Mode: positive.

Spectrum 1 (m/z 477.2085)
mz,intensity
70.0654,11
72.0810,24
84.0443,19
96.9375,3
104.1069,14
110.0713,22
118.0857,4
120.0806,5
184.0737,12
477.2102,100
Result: Low-mass fragments fit 120.0806 C8H10N+, 118.0857 C5H12NO2+, 110.0713 C5H8N3+, 104.1069 C5H14NO+, 84.0443 C4H6NO+, 72.0810 C4H10N+, 70.0654 C4H8N+. Possible markers: 120.0806 (phenylalanine immonium), 110.0713 (histidine immonium), 104.1069 (choline). It comes off at 3.0 min.

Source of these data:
Sample origin: Mus musculus
Mass spectrometer: Q Exactive
Preparation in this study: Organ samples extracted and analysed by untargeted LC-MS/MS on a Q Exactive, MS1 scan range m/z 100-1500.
Sample: sex: female; material: heart
Dataset: ABX 3D Mouse Plates 22-28
Keywords: 3DMouse
